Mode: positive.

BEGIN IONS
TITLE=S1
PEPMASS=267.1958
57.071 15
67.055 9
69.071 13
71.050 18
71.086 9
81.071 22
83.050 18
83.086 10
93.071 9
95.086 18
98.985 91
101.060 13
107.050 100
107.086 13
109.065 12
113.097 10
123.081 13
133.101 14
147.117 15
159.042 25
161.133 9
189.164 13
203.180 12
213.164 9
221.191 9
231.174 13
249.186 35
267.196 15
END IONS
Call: Likely formula C16H26O3 ([M+H]+, ion C16H27O3+). (p = 0.77). RT 200 s. Energy setting: 27.5.
Peak formulas, by exact mass: m/z 267.196 C16H27O3+ precursor; m/z 249.186 C16H25O2+ loss of H2O; m/z 221.191 C15H25O+ loss of CH2O2; m/z 213.164 C16H21+ loss of 3 H2O; m/z 203.180 C15H23+ loss of CH2O2 + H2O; m/z 189.164 C14H21+ loss of C2H6O3; m/z 161.133 C12H17+; m/z 147.117 C11H15+; m/z 133.101 C10H13+; m/z 123.081 C8H11O+; m/z 113.097 C7H13O+; m/z 109.065 C7H9O+; m/z 107.086 C8H11+; m/z 107.050 C7H7O+; m/z 101.060 C5H9O2+; m/z 95.086 C7H11+; m/z 93.071 C7H9+; m/z 83.086 C6H11+; m/z 83.050 C5H7O+; m/z 81.071 C6H9+; m/z 71.086 C5H11+; m/z 71.050 C4H7O+; m/z 69.071 C5H9+; m/z 67.055 C5H7+; m/z 57.071 C4H9+

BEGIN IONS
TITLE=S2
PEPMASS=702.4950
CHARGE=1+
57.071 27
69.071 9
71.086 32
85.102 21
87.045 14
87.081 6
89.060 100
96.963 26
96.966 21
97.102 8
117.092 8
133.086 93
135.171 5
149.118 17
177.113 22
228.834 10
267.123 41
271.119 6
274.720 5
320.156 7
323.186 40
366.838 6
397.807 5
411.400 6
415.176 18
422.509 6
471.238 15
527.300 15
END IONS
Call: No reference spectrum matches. No confident formula. Low-mass fragments fit 133.086 C6H13O3+, 117.092 C6H13O2+, 97.102 C7H13+, 89.060 C4H9O2+, 87.081 C5H11O+, 87.045 C4H7O2+, 85.102 C6H13+, 71.086 C5H11+, 69.071 C5H9+. RT 201 s. Energy setting: 27.5.

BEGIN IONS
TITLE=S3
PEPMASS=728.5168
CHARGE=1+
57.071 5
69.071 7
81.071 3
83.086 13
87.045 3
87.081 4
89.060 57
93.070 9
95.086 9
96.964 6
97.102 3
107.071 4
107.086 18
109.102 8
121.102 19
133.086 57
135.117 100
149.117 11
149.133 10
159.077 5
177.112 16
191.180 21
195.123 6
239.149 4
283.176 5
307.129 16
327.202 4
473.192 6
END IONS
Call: Best ion formula, uncertain: C36H74NO13+. The call may need more than this one scan. (p = 0.81). RT 201 s. Energy setting: 27.5.
Possible structures for C36H70O13 [M+NH4]+ (probability): CCCCCCCCCC(=O)OCCOCCOCCOCCOCCOCCOCCOCCOCCOCCOC(=O)CCCCC: 12%; CCCCC(CC)C(=O)OCCOCCOCCOCCOCCOCCOCCOCCOCCOCCOC(=O)C(CC)CCCC: 8%; CCCCCCCC(=O)OCCOCCOCCOCCOCCOCCOCCOCCOCCOCCOC(=O)C(CC)CCCC: 4%; other: 76%
Peak formulas, by exact mass: m/z 283.176 C12H27O7+; m/z 195.123 C8H19O5+; m/z 191.180 C14H23+; m/z 177.112 C8H17O4+; m/z 133.086 C6H13O3+; m/z 109.102 C8H13+; m/z 107.086 C8H11+; m/z 107.071 C4H11O3+; m/z 95.086 C7H11+; m/z 93.070 C7H9+; m/z 89.060 C4H9O2+; m/z 83.086 C6H11+; m/z 69.071 C5H9+; m/z 57.071 C4H9+

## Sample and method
Organism: Homo sapiens
Mass spectrometer: Thermo Q Exactive Orbitrap
Extract: hexane phase (neutral lipids)
Clinical group: healthy
Material: adipose tissue
Run details: extraction phase: HEX; chromatography: Reversed phase; Thermo Accucore C18 (150 x 2.1mm,2.6um); sample source: Abdominal WAT
Data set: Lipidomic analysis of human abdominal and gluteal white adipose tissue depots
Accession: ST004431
